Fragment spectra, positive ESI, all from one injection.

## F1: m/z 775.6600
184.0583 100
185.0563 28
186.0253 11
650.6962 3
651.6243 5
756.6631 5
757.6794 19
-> Best ion formula, uncertain: C44H90N2O6P+. What was isolated is the M+2 isotope of that ion. RT = 22.7 min

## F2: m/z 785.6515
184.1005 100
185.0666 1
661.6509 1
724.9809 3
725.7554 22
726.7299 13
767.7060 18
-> Tentatively the lipid SM 40:2;O2 (C45H89N2O6P, [M+H]+). Estimated probability 0.59. RT = 22.6 min

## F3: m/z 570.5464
93.0696 3 C7H9+
95.0853 26 C7H11+
96.0914 3
97.1012 7 C7H13+
99.0803 1 C6H11O+
99.1098 1
107.0853 3 C8H11+
109.1010 16 C8H13+
110.1075 2
111.0802 1 C7H11O+
111.1172 4 C8H15+
121.1011 12 C9H13+
123.1168 8 C9H15+
125.1327 2 C9H17+
135.1167 12 C10H15+
137.1325 4 C10H17+
139.1120 2 C9H15O+
149.1324 5 C11H17+
151.1484 3 C11H19+
158.1924 2
163.1481 2 C12H19+
172.2076 2
207.2108 2 C15H27+
225.2213 15 C15H29O+
254.2857 7
272.2965 15
299.2575 2 C18H35O3+
570.5467 100 precursor
-> Best ion formula, uncertain: C35H72NO4+. This scan alone may not settle the call. Estimated probability 0.74. RT = 22.7 min

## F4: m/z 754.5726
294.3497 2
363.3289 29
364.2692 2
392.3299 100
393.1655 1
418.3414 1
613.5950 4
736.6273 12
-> Best ion formula, uncertain: C43H81NO7P+. Estimated probability 0.72. RT = 22.5 min

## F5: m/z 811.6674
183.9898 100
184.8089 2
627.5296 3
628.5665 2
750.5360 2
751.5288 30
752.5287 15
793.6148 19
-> Ion formula C47H92N2O6P+; adduct and structure open. This scan alone may not settle the call. Some main peaks are unassigned, so the spectrum may be mixed. RT = 22.6 min

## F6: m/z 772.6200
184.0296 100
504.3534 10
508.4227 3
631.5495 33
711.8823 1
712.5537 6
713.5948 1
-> Best ion formula, uncertain: C44H87NO7P+. RT = 22.8 min

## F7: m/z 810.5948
95.0852 1
97.1010 1
109.1010 1
146.9818 100 C2H5NaO4P+
184.0732 38
265.2527 3
267.2681 1
467.2530 7 C23H41NaO6P+
469.2685 2
504.3455 1
506.3597 1
526.3264 1
605.5499 56 C39H73O4+
626.5706 1
627.5318 76
751.5246 21 C41H77NaO8P+ loss of C3H9N
810.5988 7 precursor
-> Best ion formula, uncertain: C44H86NNaO8P+. This scan alone may not settle the call. Estimated probability 0.85. RT = 22.2 min

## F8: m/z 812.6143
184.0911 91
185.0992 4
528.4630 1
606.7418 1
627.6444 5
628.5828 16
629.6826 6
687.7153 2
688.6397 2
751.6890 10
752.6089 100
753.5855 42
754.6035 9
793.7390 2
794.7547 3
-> Best ion formula, uncertain: C46H87NO8P+. This scan alone may not settle the call. RT = 22.1 min

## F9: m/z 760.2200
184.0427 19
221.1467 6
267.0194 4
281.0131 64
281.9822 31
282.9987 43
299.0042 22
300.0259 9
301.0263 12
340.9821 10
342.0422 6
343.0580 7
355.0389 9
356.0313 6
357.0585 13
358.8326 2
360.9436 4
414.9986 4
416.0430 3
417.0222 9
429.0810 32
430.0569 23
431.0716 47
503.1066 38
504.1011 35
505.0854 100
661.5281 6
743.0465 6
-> Likely siloxane background ion. This scan alone may not settle the call. Estimated probability 0.93. RT = 22.8 min

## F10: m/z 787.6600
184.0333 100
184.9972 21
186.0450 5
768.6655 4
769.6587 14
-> Best ion formula, uncertain: C45H90N2O6P+. What was isolated is the M+2 isotope of that ion. RT = 22.5 min

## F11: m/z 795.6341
146.9818 14 C2H5NaO4P+
184.0733 2
572.5769 3
590.5885 2
612.5684 100 C39H75NNaO2+
736.5620 34 C41H80NNaO6P+ loss of C3H9N
795.6363 2 precursor
-> C44H89N2NaO6P+; most likely C44H89N2O6P as [M+Na]+. No structure assigned. Class: Sphingolipids. Estimated probability 0.76. RT = 22.8 min

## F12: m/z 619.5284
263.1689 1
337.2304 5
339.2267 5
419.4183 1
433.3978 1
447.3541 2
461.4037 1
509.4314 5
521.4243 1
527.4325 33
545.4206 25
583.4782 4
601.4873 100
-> Ion formula C39H71O5+; adduct and structure open. This scan alone may not settle the call. Some main peaks are unassigned, so the spectrum may be mixed. RT = 22.5 min

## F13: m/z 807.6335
146.9818 11 C2H5NaO4P+
184.0732 1
584.5764 3
602.5867 2
624.5683 100 C40H75NNaO2+
748.5611 28 C42H80NNaO6P+ loss of C3H9N
807.6357 2 precursor
-> Tentatively the lipid SM 40:2;O2 (C45H89N2O6P, [M+Na]+). Estimated probability 0.51. RT = 22.4 min

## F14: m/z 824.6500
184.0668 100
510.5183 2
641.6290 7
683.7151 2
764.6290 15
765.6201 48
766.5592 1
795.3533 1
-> Best ion formula, uncertain: C48H91NO7P+. This scan alone may not settle the call. Some main peaks are unassigned, so the spectrum may be mixed. RT = 22.7 min

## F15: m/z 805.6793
124.9999 4 C2H6O4P+
184.0733 100 C5H15NO4P+
-> Best ion formula, uncertain: C45H94N2O7P+. Estimated probability 0.74. RT = 22.7 min

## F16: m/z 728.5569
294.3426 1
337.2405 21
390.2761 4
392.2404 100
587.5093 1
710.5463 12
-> Best ion formula, uncertain: C41H79NO7P+. This scan alone may not settle the call. RT = 22.1 min

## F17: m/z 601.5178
93.0697 4 C7H9+
95.0853 20 C7H11+
97.1010 6 C7H13+
107.0854 4 C8H11+
109.1010 13 C8H13+
111.1168 3 C8H15+
121.1012 10 C9H13+
123.1168 9 C9H15+
133.1011 3 C10H13+
135.1169 9 C10H15+
137.1325 5 C10H17+
147.1168 3 C11H15+
149.1326 6 C11H17+
151.1483 3 C11H19+
161.1326 3 C12H17+
163.1481 4 C12H19+
165.1639 2 C12H21+
175.1482 3 C13H19+
189.1642 2 C14H21+
245.2265 4 C18H29+
247.2420 3 C18H31+
263.2370 13 C18H31O+
265.2532 6 C18H33O+
339.2893 2 C21H39O3+
509.4710 2 C36H61O+ loss of C3H8O3
527.4824 9 C36H63O2+ loss of C3H6O2
545.4927 16 C36H65O3+ loss of C3H4O
601.5189 100 precursor
-> Best ion formula, uncertain: C39H69O4+. Estimated probability 0.85. RT = 22.5 min

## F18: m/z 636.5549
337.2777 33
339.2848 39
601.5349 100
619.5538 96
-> Best ion formula, uncertain: C39H74NO5+. Some main peaks are unassigned, so the spectrum may be mixed. RT = 22.5 min

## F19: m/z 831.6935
184.0654 100
185.0948 2
446.3615 7 C28H48NO3+
447.4369 6
465.4794 2
575.5416 3
772.7103 4
773.6010 5
802.0366 2
813.7397 51
-> Best ion formula, uncertain: C47H96N2O7P+. This scan alone may not settle the call. Estimated probability 0.71. RT = 22.7 min

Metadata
Organism: Homo sapiens
Instrument: LTQ Velos ETD
Method: LC-MS/MS lipidomics positive mode
Material: blood plasma
Clinical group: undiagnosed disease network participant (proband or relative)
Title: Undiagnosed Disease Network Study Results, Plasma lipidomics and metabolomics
